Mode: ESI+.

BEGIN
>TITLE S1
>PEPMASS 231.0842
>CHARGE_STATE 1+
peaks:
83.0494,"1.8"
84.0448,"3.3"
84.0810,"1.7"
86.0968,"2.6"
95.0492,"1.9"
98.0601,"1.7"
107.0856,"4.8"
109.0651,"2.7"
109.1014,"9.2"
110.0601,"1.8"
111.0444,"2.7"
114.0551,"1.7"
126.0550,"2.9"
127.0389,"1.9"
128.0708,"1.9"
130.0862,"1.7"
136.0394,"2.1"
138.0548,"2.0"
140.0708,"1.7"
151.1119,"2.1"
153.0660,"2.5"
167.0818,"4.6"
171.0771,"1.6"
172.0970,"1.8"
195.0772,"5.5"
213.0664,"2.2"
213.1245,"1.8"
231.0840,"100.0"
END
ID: By mass alone: 171.0771 C7H11N2O3+, 167.0818 C8H11N2O2+, 153.0660 C7H9N2O2+, 140.0708 C7H10NO2+, 138.0548 C7H8NO2+, 128.0708 C6H10NO2+, 126.0550 C6H8NO2+, 114.0551 C5H8NO2+, 110.0601 C6H8NO+, 107.0856 C8H11+, 98.0601 C5H8NO+, 95.0492 C6H7O+, 84.0810 C5H10N+, 84.0448 C4H6NO+. Often a marker: 84.0810 (lysine or pipecolate immonium), 84.0448 (glutamate or glutamine fragment); isomers are possible. It comes off at 1.0 min.

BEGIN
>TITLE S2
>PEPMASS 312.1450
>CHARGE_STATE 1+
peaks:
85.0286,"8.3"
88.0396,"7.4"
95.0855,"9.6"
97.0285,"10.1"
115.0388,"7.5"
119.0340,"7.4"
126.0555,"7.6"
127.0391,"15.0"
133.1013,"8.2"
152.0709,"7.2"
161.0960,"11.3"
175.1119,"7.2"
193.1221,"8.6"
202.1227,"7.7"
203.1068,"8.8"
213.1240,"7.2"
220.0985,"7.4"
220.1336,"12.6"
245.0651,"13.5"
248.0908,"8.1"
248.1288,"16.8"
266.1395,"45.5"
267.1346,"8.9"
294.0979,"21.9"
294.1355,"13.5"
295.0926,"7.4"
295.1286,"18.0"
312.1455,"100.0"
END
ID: [M+H]+ of C15H21NO6; a weak lead is Domoic acid, CC(=CC=CC(C)C(=O)O)C1CNC(C(=O)O)C1CC(=O)O or something close to it. It comes off at 0.8 min.
Chance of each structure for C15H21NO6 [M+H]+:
0.36 Domoic acid, CC(=CC=CC(C)C(=O)O)C1CNC(C(=O)O)C1CC(=O)O
0.64 something else
Annotated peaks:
85.0286: C4H5O2+
88.0396: C3H6NO2+
95.0855: C7H11+
97.0285: C5H5O2+
115.0388: C5H7O3+ (C10H15NO3 lost)
119.0340: C4H7O4+ (C11H15NO2 lost)
126.0555: C6H8NO2+ (C9H14O4 lost)
127.0391: C6H7O3+ (C9H15NO3 lost)
133.1013: C10H13+ (C5H9NO6 lost)
152.0709: C8H10NO2+ (C7H12O4 lost)
161.0960: C11H13O+ (C4H9NO5 lost)
175.1119: C12H15O+ (C3H7NO5 lost)
193.1221: C12H17O2+ (C3H5NO4 lost)
202.1227: C13H16NO+ (C2H6O5 lost)
203.1068: C13H15O2+ (C2H7NO4 lost)
220.1336: C13H18NO2+ (C2H4O4 lost)
248.1288: C14H18NO3+ (CH2O2 + H2O lost)
266.1395: C14H20NO4+ (CH2O2 lost)
312.1455: precursor

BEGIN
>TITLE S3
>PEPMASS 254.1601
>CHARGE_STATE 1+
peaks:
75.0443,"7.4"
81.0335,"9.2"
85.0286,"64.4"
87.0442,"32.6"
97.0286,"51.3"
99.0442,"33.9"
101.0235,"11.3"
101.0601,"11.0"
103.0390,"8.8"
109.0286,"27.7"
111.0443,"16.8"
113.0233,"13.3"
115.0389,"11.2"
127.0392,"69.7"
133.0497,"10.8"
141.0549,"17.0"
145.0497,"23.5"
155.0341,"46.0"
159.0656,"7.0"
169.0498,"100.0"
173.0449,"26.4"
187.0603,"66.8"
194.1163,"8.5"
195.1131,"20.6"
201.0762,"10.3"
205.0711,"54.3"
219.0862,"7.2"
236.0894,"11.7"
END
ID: Tentative composition C10H24NO6+. The call may need more than this one scan. It comes off at 1.1 min.
Chance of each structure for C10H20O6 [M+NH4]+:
0.08 2-[2-(2-methoxyethoxy)ethoxy]ethyl 2-methoxyacetate, COCCOCCOCCOC(=O)COC
0.07 methyl 2-[2-[2-(2-methoxyethoxy)ethoxy]ethoxy]acetate, COCCOCCOCCOCC(=O)OC
0.07 COCCOCCOCCOC(=O)C(C)O (in silico)
0.78 something else
Annotated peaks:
75.0443: C3H7O2+ (C7H17NO4 lost)
81.0335: C5H5O+ (C5H19NO5 lost)
85.0286: C4H5O2+ (C6H19NO4 lost)
87.0442: C4H7O2+ (C6H17NO4 lost)
97.0286: C5H5O2+ (C5H19NO4 lost)
99.0442: C5H7O2+ (C5H17NO4 lost)
101.0235: C4H5O3+ (C6H19NO3 lost)
101.0601: C5H9O2+ (C5H15NO4 lost)
103.0390: C4H7O3+ (C6H17NO3 lost)
109.0286: C6H5O2+ (C4H19NO4 lost)
111.0443: C6H7O2+ (C4H17NO4 lost)
113.0233: C5H5O3+ (C5H19NO3 lost)
115.0389: C5H7O3+ (C5H17NO3 lost)
127.0392: C6H7O3+ (C4H17NO3 lost)
133.0497: C5H9O4+ (C5H15NO2 lost)
141.0549: C7H9O3+ (C3H15NO3 lost)
159.0656: C7H11O4+ (C3H13NO2 lost)

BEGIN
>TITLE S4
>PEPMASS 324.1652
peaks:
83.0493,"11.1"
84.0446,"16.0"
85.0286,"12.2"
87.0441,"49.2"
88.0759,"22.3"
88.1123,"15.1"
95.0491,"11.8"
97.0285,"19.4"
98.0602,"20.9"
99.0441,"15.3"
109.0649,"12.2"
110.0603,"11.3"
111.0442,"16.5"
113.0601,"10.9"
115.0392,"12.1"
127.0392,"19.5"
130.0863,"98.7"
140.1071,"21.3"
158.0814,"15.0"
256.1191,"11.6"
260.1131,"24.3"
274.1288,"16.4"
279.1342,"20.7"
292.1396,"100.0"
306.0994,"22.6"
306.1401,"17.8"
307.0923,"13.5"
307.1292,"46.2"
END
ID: Tentative composition C13H26NO8+. It comes off at 1.3 min.
Annotated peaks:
83.0493: C5H7O+
84.0446: C4H6NO+
85.0286: C4H5O2+
87.0441: C4H7O2+
88.0759: C4H10NO+
88.1123: C5H14N+
95.0491: C6H7O+
97.0285: C5H5O2+
98.0602: C5H8NO+
99.0441: C5H7O2+
109.0649: C7H9O+
110.0603: C6H8NO+
111.0442: C6H7O2+
113.0601: C6H9O2+
115.0392: C5H7O3+
127.0392: C6H7O3+ (C7H19NO5 lost)
130.0863: C6H12NO2+ (C7H14O6 lost)
140.1071: C8H14NO+ (C5H12O7 lost)
158.0814: C7H12NO3+ (C6H14O5 lost)
256.1191: C12H18NO5+ (CH8O3 lost)
260.1131: C11H18NO6+ (C2H8O2 lost)
274.1288: C12H20NO6+ (CH6O2 lost)
292.1396: C12H22NO7+ (CH4O lost)

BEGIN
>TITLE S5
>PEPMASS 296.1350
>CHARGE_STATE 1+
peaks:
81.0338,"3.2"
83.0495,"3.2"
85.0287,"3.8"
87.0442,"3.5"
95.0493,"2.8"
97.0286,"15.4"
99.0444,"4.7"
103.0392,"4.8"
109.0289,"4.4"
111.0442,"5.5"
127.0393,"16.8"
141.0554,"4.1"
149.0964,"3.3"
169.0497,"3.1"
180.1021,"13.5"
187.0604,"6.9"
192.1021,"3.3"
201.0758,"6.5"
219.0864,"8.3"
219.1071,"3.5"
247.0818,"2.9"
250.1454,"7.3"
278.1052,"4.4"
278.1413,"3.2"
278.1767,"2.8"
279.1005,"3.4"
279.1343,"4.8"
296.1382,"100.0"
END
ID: By mass alone: 103.0392 C4H7O3+, 99.0444 C5H7O2+, 95.0493 C6H7O+, 87.0442 C4H7O2+, 85.0287 C4H5O2+, 83.0495 C5H7O+, 81.0338 C5H5O+. It comes off at 1.1 min.

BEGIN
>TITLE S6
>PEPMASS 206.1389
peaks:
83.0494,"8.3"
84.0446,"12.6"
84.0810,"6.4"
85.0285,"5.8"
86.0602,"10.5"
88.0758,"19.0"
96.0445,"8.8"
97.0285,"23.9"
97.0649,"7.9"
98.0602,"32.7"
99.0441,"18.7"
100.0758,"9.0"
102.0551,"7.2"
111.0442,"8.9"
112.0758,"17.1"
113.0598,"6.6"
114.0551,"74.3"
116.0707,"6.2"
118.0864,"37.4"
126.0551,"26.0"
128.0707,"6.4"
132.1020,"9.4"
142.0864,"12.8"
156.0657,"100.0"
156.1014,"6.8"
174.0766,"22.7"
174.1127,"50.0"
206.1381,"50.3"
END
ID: Ion formula C9H20NO4+; adduct and structure open. It comes off at 1.0 min.
Annotated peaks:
83.0494: C5H7O+ (C4H13NO3 lost)
84.0446: C4H6NO+ (C5H14O3 lost)
84.0810: C5H10N+ (C4H10O4 lost)
85.0285: C4H5O2+ (C5H15NO2 lost)
86.0602: C4H8NO+ (C5H12O3 lost)
88.0758: C4H10NO+ (C5H10O3 lost)
96.0445: C5H6NO+ (C4H14O3 lost)
97.0285: C5H5O2+ (C4H15NO2 lost)
97.0649: C6H9O+ (C3H11NO3 lost)
98.0602: C5H8NO+ (C4H12O3 lost)
99.0441: C5H7O2+ (C4H13NO2 lost)
100.0758: C5H10NO+ (C4H10O3 lost)
102.0551: C4H8NO2+ (C5H12O2 lost)
111.0442: C6H7O2+ (C3H13NO2 lost)
112.0758: C6H10NO+ (C3H10O3 lost)
113.0598: C6H9O2+ (C3H11NO2 lost)
116.0707: C5H10NO2+ (C4H10O2 lost)
118.0864: C5H12NO2+ (C4H8O2 lost)
126.0551: C6H8NO2+ (C3H12O2 lost)
128.0707: C6H10NO2+ (C3H10O2 lost)
132.1020: C6H14NO2+ (C3H6O2 lost)
142.0864: C7H12NO2+ (C2H8O2 lost)
156.1014: C8H14NO2+ (CH6O2 lost)
174.1127: C8H16NO3+ (CH4O lost)
206.1381: precursor

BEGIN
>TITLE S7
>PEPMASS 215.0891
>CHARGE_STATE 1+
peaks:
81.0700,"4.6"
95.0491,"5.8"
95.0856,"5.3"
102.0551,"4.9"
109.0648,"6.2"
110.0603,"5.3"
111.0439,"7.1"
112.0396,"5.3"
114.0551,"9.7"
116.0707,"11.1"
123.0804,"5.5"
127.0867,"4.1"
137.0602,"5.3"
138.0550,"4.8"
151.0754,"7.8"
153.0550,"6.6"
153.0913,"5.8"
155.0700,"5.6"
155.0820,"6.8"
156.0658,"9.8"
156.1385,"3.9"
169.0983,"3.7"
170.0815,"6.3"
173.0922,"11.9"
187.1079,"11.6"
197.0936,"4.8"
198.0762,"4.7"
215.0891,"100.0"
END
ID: Ion C8H16NaO5+, likely [M+Na]+ of C8H16O5; structure open. It comes off at 1.2 min.

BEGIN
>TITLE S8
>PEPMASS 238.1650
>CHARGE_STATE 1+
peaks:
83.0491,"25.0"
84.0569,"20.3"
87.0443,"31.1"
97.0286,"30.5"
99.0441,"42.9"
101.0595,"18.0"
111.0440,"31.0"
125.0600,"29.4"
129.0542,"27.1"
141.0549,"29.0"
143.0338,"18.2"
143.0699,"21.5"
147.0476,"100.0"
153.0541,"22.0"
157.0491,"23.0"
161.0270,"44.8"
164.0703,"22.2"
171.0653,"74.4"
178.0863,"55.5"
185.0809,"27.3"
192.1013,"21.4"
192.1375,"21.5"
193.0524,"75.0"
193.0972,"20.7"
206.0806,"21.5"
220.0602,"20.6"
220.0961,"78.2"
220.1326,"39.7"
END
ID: No confident match or formula. It comes off at 1.2 min.

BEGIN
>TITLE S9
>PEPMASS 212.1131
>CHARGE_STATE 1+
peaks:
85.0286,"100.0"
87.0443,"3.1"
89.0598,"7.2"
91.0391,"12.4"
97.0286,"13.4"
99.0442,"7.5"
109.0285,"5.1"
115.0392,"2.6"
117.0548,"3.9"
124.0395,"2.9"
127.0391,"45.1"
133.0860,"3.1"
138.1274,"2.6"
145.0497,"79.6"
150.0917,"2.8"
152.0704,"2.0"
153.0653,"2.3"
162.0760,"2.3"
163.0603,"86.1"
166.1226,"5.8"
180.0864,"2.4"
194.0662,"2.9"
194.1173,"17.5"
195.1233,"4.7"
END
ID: [M+NH4]+ of C7H14O6; a weak lead is Methyl beta-galactoside, COC1OC(CO)C(O)C(O)C1O or something close to it. Class: Organooxygen compounds. It comes off at 0.9 min.
Chance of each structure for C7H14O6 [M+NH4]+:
0.50 Methyl beta-galactoside, COC1OC(CO)C(O)C(O)C1O
0.11 1-(5-hydroxy-4-methoxy-1,3-dioxan-2-yl)ethane-1,2-diol, COC1OC(C(O)CO)OCC1O
0.39 something else
Annotated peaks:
85.0286: C4H5O2+ (C3H13NO4 lost)
89.0598: C4H9O2+ (C3H9NO4 lost)
91.0391: C3H7O3+ (C4H11NO3 lost)
97.0286: C5H5O2+ (C2H13NO4 lost)
99.0442: C5H7O2+ (C2H11NO4 lost)
109.0285: C6H5O2+ (CH13NO4 lost)
127.0391: C6H7O3+ (CH11NO3 lost)
145.0497: C6H9O4+ (CH9NO2 lost)
163.0603: C6H11O5+ (CH7NO lost)

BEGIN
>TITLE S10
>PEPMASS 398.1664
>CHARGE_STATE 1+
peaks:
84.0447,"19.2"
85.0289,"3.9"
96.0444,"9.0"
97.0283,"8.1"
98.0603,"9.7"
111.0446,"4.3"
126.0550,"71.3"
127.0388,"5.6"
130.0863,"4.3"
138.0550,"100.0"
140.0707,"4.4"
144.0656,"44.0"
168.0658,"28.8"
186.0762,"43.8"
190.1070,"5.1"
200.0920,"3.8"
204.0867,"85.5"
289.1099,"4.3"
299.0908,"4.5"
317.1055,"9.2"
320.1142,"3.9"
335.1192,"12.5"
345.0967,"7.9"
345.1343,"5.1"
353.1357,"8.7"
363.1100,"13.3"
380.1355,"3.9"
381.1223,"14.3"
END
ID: [M+H]+ of C15H27NO11; a weak lead is COC1C(O)C(CO)OC(OC2C(O)C(CO)OC(O)C2NC(C)=O)C1O or something close to it. Class: Organooxygen compounds. It comes off at 0.8 min.
Annotated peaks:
84.0447: C4H6NO+
96.0444: C5H6NO+
97.0283: C5H5O2+
98.0603: C5H8NO+
111.0446: C6H7O2+
126.0550: C6H8NO2+
127.0388: C6H7O3+
130.0863: C6H12NO2+
138.0550: C7H8NO2+
140.0707: C7H10NO2+
144.0656: C6H10NO3+
168.0658: C8H10NO3+
186.0762: C8H12NO4+
190.1070: C8H16NO4+
204.0867: C8H14NO5+ (C7H14O6 lost)

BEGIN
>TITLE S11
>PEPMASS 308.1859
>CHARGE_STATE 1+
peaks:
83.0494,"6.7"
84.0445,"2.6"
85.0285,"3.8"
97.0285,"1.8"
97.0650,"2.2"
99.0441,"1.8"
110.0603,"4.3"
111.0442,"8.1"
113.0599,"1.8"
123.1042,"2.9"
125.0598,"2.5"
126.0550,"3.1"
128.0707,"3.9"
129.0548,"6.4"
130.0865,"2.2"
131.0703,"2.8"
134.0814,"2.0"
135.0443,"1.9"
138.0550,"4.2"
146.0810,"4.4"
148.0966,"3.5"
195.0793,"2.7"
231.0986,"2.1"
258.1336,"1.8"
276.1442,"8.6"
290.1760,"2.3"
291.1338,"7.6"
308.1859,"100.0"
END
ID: Tentative composition C17H26NO4+. The call may need more than this one scan. It comes off at 1.3 min.
Annotated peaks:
83.0494: C5H7O+
85.0285: C4H5O2+
97.0285: C5H5O2+
97.0650: C6H9O+
99.0441: C5H7O2+
111.0442: C6H7O2+ (C11H19NO2 lost)
113.0599: C6H9O2+ (C11H17NO2 lost)
125.0598: C7H9O2+ (C10H17NO2 lost)
129.0548: C6H9O3+ (C11H17NO lost)
131.0703: C6H11O3+ (C11H15NO lost)
135.0443: C8H7O2+ (C9H19NO2 lost)
290.1760: C17H24NO3+ (H2O lost)
308.1859: precursor

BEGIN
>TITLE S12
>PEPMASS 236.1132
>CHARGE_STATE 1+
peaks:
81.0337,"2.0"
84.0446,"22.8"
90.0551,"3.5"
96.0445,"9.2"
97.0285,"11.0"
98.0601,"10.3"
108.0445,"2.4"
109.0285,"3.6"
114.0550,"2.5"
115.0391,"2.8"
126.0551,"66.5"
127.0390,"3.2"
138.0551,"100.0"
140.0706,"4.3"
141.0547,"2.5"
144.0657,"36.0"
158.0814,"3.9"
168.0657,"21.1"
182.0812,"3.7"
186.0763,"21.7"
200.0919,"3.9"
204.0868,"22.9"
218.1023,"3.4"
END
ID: Likely Methyl 2-acetamido-2-deoxy-glucopyranoside, COC1OC(CO)C(O)C(O)C1NC(C)=O or a close isomer (C9H17NO6, [M+H]+). Class: Organooxygen compounds. It comes off at 0.8 min.
Annotated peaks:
84.0446: C4H6NO+ (C5H12O5 lost)
96.0445: C5H6NO+ (C4H12O5 lost)
97.0285: C5H5O2+ (C4H13NO4 lost)
98.0601: C5H8NO+ (C4H10O5 lost)
126.0551: C6H8NO2+ (C3H10O4 lost)
138.0551: C7H8NO2+ (C2H10O4 lost)
140.0706: C7H10NO2+ (C2H8O4 lost)
144.0657: C6H10NO3+ (C3H8O3 lost)
168.0657: C8H10NO3+ (CH8O3 lost)
186.0763: C8H12NO4+ (CH6O2 lost)
204.0868: C8H14NO5+ (CH4O lost)

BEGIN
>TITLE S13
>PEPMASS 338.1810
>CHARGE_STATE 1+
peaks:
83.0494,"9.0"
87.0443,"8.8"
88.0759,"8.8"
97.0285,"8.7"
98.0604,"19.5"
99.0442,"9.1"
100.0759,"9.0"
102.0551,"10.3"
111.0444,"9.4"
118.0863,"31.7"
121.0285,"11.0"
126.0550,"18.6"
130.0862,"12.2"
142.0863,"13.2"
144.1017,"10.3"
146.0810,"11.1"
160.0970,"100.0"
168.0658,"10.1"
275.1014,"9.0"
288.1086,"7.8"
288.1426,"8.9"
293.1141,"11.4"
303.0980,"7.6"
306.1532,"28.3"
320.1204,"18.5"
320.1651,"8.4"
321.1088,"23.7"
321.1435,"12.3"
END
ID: Ion C14H28NO8+, likely [M+H]+ of C14H27NO8; structure open. It comes off at 1.2 min.
Annotated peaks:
83.0494: C5H7O+
87.0443: C4H7O2+
88.0759: C4H10NO+
97.0285: C5H5O2+
98.0604: C5H8NO+
99.0442: C5H7O2+
100.0759: C5H10NO+
102.0551: C4H8NO2+
111.0444: C6H7O2+
118.0863: C5H12NO2+
121.0285: C7H5O2+
126.0550: C6H8NO2+
130.0862: C6H12NO2+
142.0863: C7H12NO2+ (C7H16O6 lost)
144.1017: C7H14NO2+ (C7H14O6 lost)
146.0810: C6H12NO3+ (C8H16O5 lost)
160.0970: C7H14NO3+ (C7H14O5 lost)
168.0658: C8H10NO3+ (C6H18O5 lost)

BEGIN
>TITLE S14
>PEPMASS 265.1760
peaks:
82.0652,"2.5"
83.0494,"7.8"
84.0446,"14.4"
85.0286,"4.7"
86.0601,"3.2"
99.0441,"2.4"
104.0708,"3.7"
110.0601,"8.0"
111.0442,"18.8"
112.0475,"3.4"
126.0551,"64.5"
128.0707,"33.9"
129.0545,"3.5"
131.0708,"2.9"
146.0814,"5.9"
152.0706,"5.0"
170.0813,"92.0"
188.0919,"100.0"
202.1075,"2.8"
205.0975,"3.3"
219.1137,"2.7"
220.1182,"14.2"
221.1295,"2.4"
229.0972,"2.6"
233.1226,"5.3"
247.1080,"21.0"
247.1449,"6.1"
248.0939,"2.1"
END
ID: Ion C11H25N2O5+, likely [M+NH4]+ of C11H21NO5; structure open. It comes off at 1.2 min.
Annotated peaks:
83.0494: C5H7O+ (C6H18N2O4 lost)
84.0446: C4H6NO+ (C7H19NO4 lost)
85.0286: C4H5O2+ (C7H20N2O3 lost)
110.0601: C6H8NO+ (C5H17NO4 lost)
111.0442: C6H7O2+ (C5H18N2O3 lost)
126.0551: C6H8NO2+ (C5H17NO3 lost)
128.0707: C6H10NO2+ (C5H15NO3 lost)
146.0814: C6H12NO3+ (C5H13NO2 lost)
152.0706: C8H10NO2+ (C3H15NO3 lost)
170.0813: C8H12NO3+ (C3H13NO2 lost)
188.0919: C8H14NO4+ (C3H11NO lost)
220.1182: C9H18NO5+ (C2H7N lost)

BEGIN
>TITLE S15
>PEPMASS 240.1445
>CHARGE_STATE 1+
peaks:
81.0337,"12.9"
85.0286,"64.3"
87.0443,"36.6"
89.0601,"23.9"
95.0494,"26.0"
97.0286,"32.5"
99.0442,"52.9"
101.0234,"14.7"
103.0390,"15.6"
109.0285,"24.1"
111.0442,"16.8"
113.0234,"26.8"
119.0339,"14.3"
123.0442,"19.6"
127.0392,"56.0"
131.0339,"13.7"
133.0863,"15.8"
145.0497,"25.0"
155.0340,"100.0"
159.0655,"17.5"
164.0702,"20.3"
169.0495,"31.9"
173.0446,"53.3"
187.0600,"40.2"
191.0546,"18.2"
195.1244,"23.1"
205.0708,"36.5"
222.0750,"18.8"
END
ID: Tentative composition C9H22NO6+. The call may need more than this one scan. It comes off at 0.8 min.
Annotated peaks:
81.0337: C5H5O+ (C4H17NO5 lost)
85.0286: C4H5O2+ (C5H17NO4 lost)
87.0443: C4H7O2+ (C5H15NO4 lost)
89.0601: C4H9O2+ (C5H13NO4 lost)
95.0494: C6H7O+ (C3H15NO5 lost)
97.0286: C5H5O2+ (C4H17NO4 lost)
99.0442: C5H7O2+ (C4H15NO4 lost)
101.0234: C4H5O3+ (C5H17NO3 lost)
103.0390: C4H7O3+ (C5H15NO3 lost)
109.0285: C6H5O2+ (C3H17NO4 lost)
111.0442: C6H7O2+ (C3H15NO4 lost)
113.0234: C5H5O3+ (C4H17NO3 lost)
119.0339: C4H7O4+ (C5H15NO2 lost)
123.0442: C7H7O2+ (C2H15NO4 lost)
127.0392: C6H7O3+ (C3H15NO3 lost)
131.0339: C5H7O4+ (C4H15NO2 lost)
133.0863: C6H13O3+ (C3H9NO3 lost)
145.0497: C6H9O4+ (C3H13NO2 lost)
159.0655: C7H11O4+ (C2H11NO2 lost)

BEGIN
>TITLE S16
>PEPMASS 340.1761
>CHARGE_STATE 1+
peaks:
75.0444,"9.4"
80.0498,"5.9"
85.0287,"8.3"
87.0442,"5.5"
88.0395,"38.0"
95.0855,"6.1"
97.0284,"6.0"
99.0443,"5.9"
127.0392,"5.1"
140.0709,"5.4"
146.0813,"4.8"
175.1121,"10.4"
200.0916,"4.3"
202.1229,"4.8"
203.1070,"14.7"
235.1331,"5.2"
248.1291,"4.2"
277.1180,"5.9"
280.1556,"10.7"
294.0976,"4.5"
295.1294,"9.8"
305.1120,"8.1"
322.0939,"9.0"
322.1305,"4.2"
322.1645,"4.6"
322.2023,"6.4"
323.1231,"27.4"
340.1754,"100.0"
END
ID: Ion C17H26NO6+, likely [M+H]+ of C17H25NO6; structure open. It comes off at 0.8 min.
Annotated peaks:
75.0444: C3H7O2+
80.0498: C5H6N+
85.0287: C4H5O2+
87.0442: C4H7O2+
88.0395: C3H6NO2+
95.0855: C7H11+
97.0284: C5H5O2+
99.0443: C5H7O2+
127.0392: C6H7O3+
140.0709: C7H10NO2+
146.0813: C6H12NO3+ (C11H14O3 lost)
175.1121: C12H15O+ (C5H11NO5 lost)
200.0916: C9H14NO4+ (C8H12O2 lost)
202.1229: C13H16NO+ (C4H10O5 lost)
203.1070: C13H15O2+ (C4H11NO4 lost)
235.1331: C14H19O3+ (C3H7NO3 lost)
248.1291: C14H18NO3+ (C3H8O3 lost)
280.1556: C15H22NO4+ (C2H4O2 lost)
322.1645: C17H24NO5+ (H2O lost)
340.1754: precursor

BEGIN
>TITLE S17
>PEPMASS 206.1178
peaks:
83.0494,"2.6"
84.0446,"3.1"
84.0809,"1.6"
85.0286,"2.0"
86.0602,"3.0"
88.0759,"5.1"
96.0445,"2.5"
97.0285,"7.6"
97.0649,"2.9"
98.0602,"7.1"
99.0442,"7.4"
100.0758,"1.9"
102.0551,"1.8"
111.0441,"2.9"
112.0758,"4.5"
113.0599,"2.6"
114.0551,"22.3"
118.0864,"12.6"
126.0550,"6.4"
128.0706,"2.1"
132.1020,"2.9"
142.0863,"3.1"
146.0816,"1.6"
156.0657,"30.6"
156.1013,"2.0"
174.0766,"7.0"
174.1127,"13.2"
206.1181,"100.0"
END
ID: Tentative composition C12H16NO2+. It comes off at 1.0 min.
Annotated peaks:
83.0494: C5H7O+ (C7H9NO lost)
84.0446: C4H6NO+ (C8H10O lost)
84.0809: C5H10N+ (C7H6O2 lost)
85.0286: C4H5O2+ (C8H11N lost)
86.0602: C4H8NO+ (C8H8O lost)
88.0759: C4H10NO+ (C8H6O lost)
96.0445: C5H6NO+ (C7H10O lost)
97.0285: C5H5O2+ (C7H11N lost)
97.0649: C6H9O+ (C6H7NO lost)
98.0602: C5H8NO+ (C7H8O lost)
99.0442: C5H7O2+ (C7H9N lost)
100.0758: C5H10NO+ (C7H6O lost)
102.0551: C4H8NO2+ (C8H8 lost)
111.0441: C6H7O2+ (C6H9N lost)
112.0758: C6H10NO+ (C6H6O lost)
113.0599: C6H9O2+ (C6H7N lost)
114.0551: C5H8NO2+ (C7H8 lost)
118.0864: C5H12NO2+ (C7H4 lost)
126.0550: C6H8NO2+ (C6H8 lost)
128.0706: C6H10NO2+ (C6H6 lost)
142.0863: C7H12NO2+ (C5H4 lost)
156.1013: C8H14NO2+ (C4H2 lost)
206.1181: precursor

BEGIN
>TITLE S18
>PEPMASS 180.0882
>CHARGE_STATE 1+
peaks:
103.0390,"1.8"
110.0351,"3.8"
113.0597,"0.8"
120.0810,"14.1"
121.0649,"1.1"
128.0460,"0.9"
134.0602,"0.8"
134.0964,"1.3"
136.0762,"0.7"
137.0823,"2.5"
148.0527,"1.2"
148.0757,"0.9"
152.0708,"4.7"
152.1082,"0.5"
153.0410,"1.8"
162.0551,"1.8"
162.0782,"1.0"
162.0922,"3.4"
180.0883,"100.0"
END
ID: Ion C7H10N5O+, likely [M+H]+ of C7H9N5O; structure open. It comes off at 1.1 min.

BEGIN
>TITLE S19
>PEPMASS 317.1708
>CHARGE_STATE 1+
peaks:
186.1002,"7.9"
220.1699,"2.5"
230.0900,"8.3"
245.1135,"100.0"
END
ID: Ion C14H25N2O6+, likely [M+H]+ of C14H24N2O6; structure open. Class: Carboxylic acids and derivatives. It comes off at 1.3 min.
Annotated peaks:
245.1135: C10H17N2O5+ (C4H8O lost)

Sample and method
Source given for the study: Ocean Environmental Samples
Mass spectrometer: Q Exactive
Setting: ocean, CCE P2107 cruise
Method: Q Exactive
Study: 220420 CCEP2107JA EnvMetabOrbi
